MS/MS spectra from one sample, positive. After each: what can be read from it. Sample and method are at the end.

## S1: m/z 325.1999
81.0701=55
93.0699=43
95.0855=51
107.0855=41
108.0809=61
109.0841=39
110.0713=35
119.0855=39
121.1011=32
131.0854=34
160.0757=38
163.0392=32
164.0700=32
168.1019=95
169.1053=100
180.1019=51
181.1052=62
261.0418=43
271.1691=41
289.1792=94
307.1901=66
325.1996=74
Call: Mass differences fit H2O to 307.1901, 2 H2O to 289.1792, 3 H2O to 271.1691. By mass alone: 131.0854 C10H11+, 119.0855 C9H11+, 108.0809 C7H10N+, 107.0855 C8H11+, 95.0855 C7H11+, 93.0699 C7H9+, 81.0701 C6H9+. No formula scored well. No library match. Retention 2.8 min.

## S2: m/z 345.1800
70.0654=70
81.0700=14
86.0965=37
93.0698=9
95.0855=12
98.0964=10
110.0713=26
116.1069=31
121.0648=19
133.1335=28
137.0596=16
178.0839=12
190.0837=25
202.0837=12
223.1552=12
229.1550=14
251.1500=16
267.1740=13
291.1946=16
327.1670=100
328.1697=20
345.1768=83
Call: By mass alone: 133.1335 C6H17N2O+, 98.0964 C6H12N+, 95.0855 C7H11+, 93.0698 C7H9+, 86.0965 C5H12N+, 81.0700 C6H9+, 70.0654 C4H8N+. Possible markers: 86.0965 (leucine or isoleucine immonium), 70.0654 (proline immonium). No formula scored well. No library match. Retention 2.8 min.

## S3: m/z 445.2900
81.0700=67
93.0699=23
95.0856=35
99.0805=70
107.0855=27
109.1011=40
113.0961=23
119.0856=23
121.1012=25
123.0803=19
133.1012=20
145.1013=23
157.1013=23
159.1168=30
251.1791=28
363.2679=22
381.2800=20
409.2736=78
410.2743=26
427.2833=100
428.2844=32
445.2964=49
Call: By mass alone: 159.1168 C12H15+, 157.1013 C12H13+, 145.1013 C11H13+, 119.0856 C9H11+, 109.1011 C8H13+, 107.0855 C8H11+, 95.0856 C7H11+, 93.0699 C7H9+, 81.0700 C6H9+. Formula candidates: C25H42NaO5+, score 0.12. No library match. Retention 2.9 min.

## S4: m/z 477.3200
69.0339=10 "C4H5O+"
81.0701=25 "C6H9+"
84.0446=15
87.0441=11 "C4H7O2+"
93.0699=9 "C7H9+"
95.0856=12 "C7H11+"
97.0284=19 "C5H5O2+"
99.0805=23 "C6H11O+"
107.0855=13 "C8H11+"
109.1012=20 "C8H13+"
115.0390=27 "C5H7O3+"
121.1012=10
130.0499=100
133.0495=18 "C5H9O4+"
140.0681=23
149.0961=10 "C10H13O+"
167.1067=26 "C10H15O2+"
307.1284=9
343.2273=16 "C22H31O3+"
423.2982=9
441.3113=11
459.3204=12
Call: Ion formula probably C28H45O6+. This scan alone may not settle the call. Retention 2.9 min.

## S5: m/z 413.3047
81.0701=33 "C6H9+"
95.0856=17 "C7H11+"
107.0491=16 "C7H7O+"
107.0856=20 "C8H11+"
109.1012=59 "C8H13+"
122.0966=15
145.1012=18 "C11H13+"
157.1013=18 "C12H13+"
159.1169=14 "C12H15+"
182.1176=100
183.1190=16
247.1807=25
251.1791=25 "C19H23+"
267.1743=24 "C19H23O+"
269.1895=29 "C19H25O+"
307.2011=68
308.2045=14
367.1577=21
377.2842=36 "C27H37O+ (2 H2O lost)"
395.2951=49 "C27H39O2+ (H2O lost)"
396.2984=19
413.3054=47 "C27H41O3+ precursor"
Call: Likely formula C27H44O5 ([M+H-2H2O]+, ion C27H41O3+). Retention 2.9 min.

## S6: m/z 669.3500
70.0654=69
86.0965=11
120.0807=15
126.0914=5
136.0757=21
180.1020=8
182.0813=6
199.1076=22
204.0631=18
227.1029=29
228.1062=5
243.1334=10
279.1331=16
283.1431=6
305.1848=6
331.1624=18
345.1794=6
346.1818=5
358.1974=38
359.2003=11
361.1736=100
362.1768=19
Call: By mass alone: 120.0807 C8H10N+, 86.0965 C5H12N+, 70.0654 C4H8N+. Possible markers: 70.0654 (proline immonium). No formula scored well. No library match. Retention 2.8 min.

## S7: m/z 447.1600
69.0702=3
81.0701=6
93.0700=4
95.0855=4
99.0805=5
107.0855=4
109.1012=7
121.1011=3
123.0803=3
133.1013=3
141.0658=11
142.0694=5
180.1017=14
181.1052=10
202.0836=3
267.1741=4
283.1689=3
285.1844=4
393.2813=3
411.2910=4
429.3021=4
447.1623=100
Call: By mass alone: 141.0658 C6H9N2O2+, 109.1012 C8H13+, 107.0855 C8H11+, 95.0855 C7H11+, 93.0700 C7H9+, 81.0701 C6H9+, 69.0702 C5H9+. No formula scored well. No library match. Retention 2.8 min.

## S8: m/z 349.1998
81.0700=32 "C6H9+"
93.0699=22 "C7H9+"
95.0855=34 "C7H11+"
107.0855=41 "C8H11+"
109.1011=24 "C8H13+"
121.0647=34 "C8H9O+"
121.1011=36
133.1011=27
135.1167=30 "C10H15+"
147.1166=24 "C11H15+"
159.1167=23 "C12H15+"
161.0960=26 "C11H13O+"
225.1639=30 "C17H21+"
243.1741=37 "C17H23O+"
267.1741=31 "C19H23O+ (CH6O4 lost)"
277.2172=26 "C18H29O2+ (C2O3 lost)"
285.1844=42 "C19H25O2+ (CH2O2 + H2O lost)"
303.1948=33 "C19H27O3+ (CH2O2 lost)"
313.2156=44
331.1900=100 "C20H27O4+ (H2O lost)"
332.1933=26
349.2003=96 "C20H29O5+ precursor"
Call: Likely formula C20H28O5 ([M+H]+, ion C20H29O5+). Retention 2.9 min.
Ranked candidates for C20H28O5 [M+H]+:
CC(=O)OC1CCC2(C)C(C1)CC1OC3OC(=O)C4(C)CCC2C1C34 (0.05)
Gibberellin A53, C=C1CC23CC1(O)CCC2C1(C)CCCC(C)(C(=O)O)C1C3C(=O)O (0.05)
other (0.90)

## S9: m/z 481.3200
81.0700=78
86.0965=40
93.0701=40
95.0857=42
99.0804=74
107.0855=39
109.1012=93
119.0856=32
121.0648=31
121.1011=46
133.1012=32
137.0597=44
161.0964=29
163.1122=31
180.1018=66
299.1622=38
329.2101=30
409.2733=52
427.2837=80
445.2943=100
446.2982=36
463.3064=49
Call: By mass alone: 163.1122 C11H15O+, 119.0856 C9H11+, 109.1012 C8H13+, 107.0855 C8H11+, 95.0857 C7H11+, 93.0701 C7H9+, 86.0965 C5H12N+, 81.0700 C6H9+. Possible markers: 86.0965 (leucine or isoleucine immonium). No formula scored well. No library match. Retention 2.8 min.

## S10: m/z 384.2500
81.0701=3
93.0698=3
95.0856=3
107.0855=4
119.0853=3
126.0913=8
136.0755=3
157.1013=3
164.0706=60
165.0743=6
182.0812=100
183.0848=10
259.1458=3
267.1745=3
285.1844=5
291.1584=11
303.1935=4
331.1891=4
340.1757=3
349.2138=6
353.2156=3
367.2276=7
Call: Formula candidates: C19H34N3O5+, score 0.10. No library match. Retention 2.9 min.

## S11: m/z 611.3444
70.0654=6 "C4H8N+"
83.0857=4 "C6H11+"
86.0965=4
98.0601=7 "C5H8NO+"
124.0757=7 "C7H10NO+"
126.0912=8 "C7H12NO+"
142.0864=5 "C7H12NO2+"
164.0704=7 "C9H10NO2+"
166.0863=23 "C9H12NO2+"
178.0863=4
180.1018=20 "C10H14NO2+"
182.0812=14 "C9H12NO3+"
305.1858=5 "C17H25N2O3+"
343.1652=4
344.1722=6 "C16H26NO7+"
345.1810=100 "C19H25N2O4+"
346.1842=20
470.2650=39 "C26H36N3O5+"
471.2690=11
486.2594=26 "C26H36N3O6+"
487.2625=7
611.3439=50 "C33H47N4O7+ precursor"
Call: Likely formula C33H46N4O7 ([M+H]+, ion C33H47N4O7+). Retention 2.9 min.
Ranked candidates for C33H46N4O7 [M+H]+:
CCC1C(C=C2NC(Cc3[nH]c(CC4NC(=O)C(C(C)O)=C4C)c(C)c3CCC(=O)O)=C(CCC(=O)O)C2C)NC(=O)C1C (0.09)
CCC1C(CC2=NC(Cc3[nH]c(CC4NC(=O)C(CCO)=C4C)c(C)c3CCC(=O)O)C(CCC(=O)O)=C2C)NC(=O)C1C (in silico) (0.07)
CCC1=C(C)C(Cc2[nH]c(Cc3[nH]c(CC4NC(=O)C(C)C4CCO)c(C)c3CCC(=O)O)c(CCC(=O)O)c2C)NC1=O (in silico) (0.04)
other (0.80)

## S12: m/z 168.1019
67.0546=3
81.0700=6 "C6H9+ (C3H5NO2 lost)"
84.9598=54
93.0699=4
95.0855=3
102.9703=12
105.9629=3
107.0855=6 "C8H11+ (CH3NO2 lost)"
108.0808=100 "C7H10N+ (C2H4O2 lost)"
109.0648=2
109.0842=8
109.1011=4
120.9808=4
121.1011=3
123.0804=3
123.1168=3
125.9863=2
133.1010=3
143.9966=3
150.0912=6 "C9H12NO+ (H2O lost)"
151.1116=2
168.1019=25 "C9H14NO2+ precursor"
Call: Ion formula probably C9H14NO2+. Retention 2.9 min.

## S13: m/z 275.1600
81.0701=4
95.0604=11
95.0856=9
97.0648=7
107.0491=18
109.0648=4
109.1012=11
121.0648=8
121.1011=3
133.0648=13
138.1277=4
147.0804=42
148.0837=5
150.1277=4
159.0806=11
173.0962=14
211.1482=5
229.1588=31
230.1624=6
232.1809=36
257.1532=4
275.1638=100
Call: By mass alone: 138.1277 C9H16N+, 109.1012 C8H13+, 95.0856 C7H11+, 95.0604 C5H7N2+, 81.0701 C6H9+. No formula scored well. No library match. Retention 2.9 min.

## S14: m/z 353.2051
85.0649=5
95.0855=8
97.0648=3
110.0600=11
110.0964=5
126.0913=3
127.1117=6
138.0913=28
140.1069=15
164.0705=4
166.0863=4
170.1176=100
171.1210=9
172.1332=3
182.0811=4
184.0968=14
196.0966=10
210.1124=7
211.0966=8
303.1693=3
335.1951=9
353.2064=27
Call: Formula candidates: C18H29N2O5+, score 0.65. If right, neutral C18H28N2O5, [M+H]+. Under C18H29N2O5+: fragment formulas: 335.1951 C18H27N2O4+, 211.0966 C11H15O4+, 210.1124 C11H16NO3+, 196.0966 C10H14NO3+, 184.0968 C9H14NO3+, 182.0811 C9H12NO3+, 170.1176 C9H16NO2+, 166.0863 C9H12NO2+, 164.0705 C9H10NO2+, 140.1069 C8H14NO+, 138.0913 C8H12NO+, 127.1117 C8H15O+, 110.0964 C7H12N+, 110.0600 C6H8NO+, 95.0855 C7H11+, 85.0649 C5H9O+. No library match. Retention 2.8 min.

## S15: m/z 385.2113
72.0811=28 "C4H10N+"
107.0491=12 "C7H7O+"
126.0913=13 "C7H12NO+"
149.0598=11 "C9H9O2+"
164.0706=72 "C9H10NO2+"
180.1019=9 "C10H14NO2+"
182.0812=100 "C9H12NO3+"
183.0847=12
220.1334=62 "C13H18NO2+"
221.1365=10
237.1599=48 "C13H21N2O2+"
251.1793=21 "C19H23+"
261.1345=18 "C15H19NO3+•"
269.1898=14 "C19H25O+"
275.1638=15 "C17H23O3+"
285.1846=9 "C19H25O2+"
287.1999=17 "C19H27O2+ (C3H2N2O2 lost)"
297.1841=20 "C20H25O2+ (C2H4N2O2 lost)"
315.1953=19 "C20H27O3+ (C2H2N2O lost)"
316.1904=19 "C19H26NO3+ (C3H3NO lost)"
333.2056=8
385.2165=46 "C22H29N2O4+ precursor"
Call: Ion formula probably C22H29N2O4+. Retention 2.8 min.

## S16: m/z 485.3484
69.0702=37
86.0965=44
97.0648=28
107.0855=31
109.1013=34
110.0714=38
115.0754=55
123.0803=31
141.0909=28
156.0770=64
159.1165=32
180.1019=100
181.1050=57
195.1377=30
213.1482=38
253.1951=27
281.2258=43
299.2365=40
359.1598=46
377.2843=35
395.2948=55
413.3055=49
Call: By mass alone: 159.1165 C12H15+, 109.1013 C8H13+, 107.0855 C8H11+, 86.0965 C5H12N+, 69.0702 C5H9+. Possible markers: 86.0965 (leucine or isoleucine immonium). No formula scored well. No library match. Retention 2.8 min.

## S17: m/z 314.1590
55.0547=11 "C4H7+"
83.0857=31 "C6H11+"
84.0890=2
95.0856=2
101.0234=3
126.0913=100 "C7H12NO+"
127.0948=8
149.0963=2
173.0960=3
196.1333=6 "C11H18NO2+"
208.1334=2
236.1281=15 "C13H18NO3+ (C2H6O3 lost)"
237.1313=2
249.0910=4
250.1436=6 "C14H20NO3+ (CH2O2 + H2O lost)"
251.1809=2
260.1357=2
269.1895=4
278.1386=11 "C15H20NO4+ (2 H2O lost)"
296.1487=12 "C15H22NO5+ (H2O lost)"
297.1519=3
314.1591=14 "C15H24NO6+ precursor"
Call: The ion is C15H24NO6+. This scan alone may not settle the call. Retention 2.8 min.

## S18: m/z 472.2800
81.0700=7 "C6H9+"
95.0856=5 "C7H11+"
107.0855=10 "C8H11+"
109.1011=7 "C8H13+"
110.0713=22 "C5H8N3+"
121.1011=9
131.0854=6 "C10H11+"
145.1010=4
147.1167=4 "C11H15+"
156.0768=100 "C6H10N3O2+"
157.0809=5
173.1325=11 "C13H17+"
177.0546=32 "C10H9O3+"
180.1021=4 "C10H14NO2+"
213.1638=7 "C16H21+"
253.1946=13 "C19H25+"
259.1690=10 "C17H23O2+"
271.2052=14 "C19H27O+"
299.1999=32 "C20H27O2+"
300.2034=8
317.2108=9 "C20H29O3+"
339.1074=8
Call: Ion formula probably C26H38N3O5+. Retention 2.9 min.

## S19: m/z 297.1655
81.0700=6 "C6H9+"
93.0698=5 "C7H9+"
95.0855=6 "C7H11+"
105.0700=4 "C8H9+"
107.0857=6 "C8H11+"
119.0855=6 "C9H11+"
121.1011=6
131.0854=6 "C10H11+"
133.1011=4
145.1013=6 "C11H13+"
157.1011=5 "C12H13+"
195.1168=6
215.1443=6
215.1795=17
233.1539=7
243.1377=5
251.1807=13
261.1473=6
261.1835=5
263.1269=5
279.1581=10 "C14H24NaO4+ (H2O lost)"
297.1658=100 "C14H26NaO5+ precursor"
Call: Ion formula probably C14H26NaO5+. This ion alone may not settle the call. Retention 2.8 min.

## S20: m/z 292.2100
67.0546=17 "C5H7+"
69.0702=20 "C5H9+"
71.0494=30 "C4H7O+"
81.0700=22 "C6H9+"
87.0442=18 "C4H7O2+"
93.0699=12 "C7H9+"
95.0855=22 "C7H11+"
99.0441=100 "C5H7O2+"
107.0855=14 "C8H11+"
109.1012=15 "C8H13+"
115.0390=24 "C5H7O3+"
117.0546=42 "C5H9O3+"
119.0855=17 "C9H11+"
123.0804=20 "C8H11O+"
133.1011=12
137.0959=13 "C9H13O+"
139.0752=14 "C8H11O2+"
175.1481=14 "C13H19+"
221.1537=35 "C14H21O2+ (H9NO3 lost)"
239.1638=24 "C14H23O3+ (2 H2O + NH3 lost)"
275.1273=16
275.1999=12
Call: A weak lead: FA 14:1;O3, C14H26O5, [M+NH4]+. Retention 2.9 min.

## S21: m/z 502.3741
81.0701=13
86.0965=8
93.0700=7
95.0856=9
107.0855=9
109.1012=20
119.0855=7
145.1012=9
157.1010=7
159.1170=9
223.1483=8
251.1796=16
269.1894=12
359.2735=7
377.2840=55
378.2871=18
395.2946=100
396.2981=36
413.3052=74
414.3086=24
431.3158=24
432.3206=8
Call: The ion is C27H52NO7+. Retention 2.8 min.

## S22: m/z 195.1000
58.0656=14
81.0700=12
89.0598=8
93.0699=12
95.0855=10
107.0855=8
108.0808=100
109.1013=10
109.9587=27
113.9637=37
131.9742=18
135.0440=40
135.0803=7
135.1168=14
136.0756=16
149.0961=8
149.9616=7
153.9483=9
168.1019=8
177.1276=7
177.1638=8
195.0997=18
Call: The ion is C11H15O3+. This scan alone may not settle the call. Retention 2.9 min.

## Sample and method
Organism or sample type: Rattus norvegicus
Acquired on: Q Exactive
Material: feces
Project: ONR RatStudy
MassIVE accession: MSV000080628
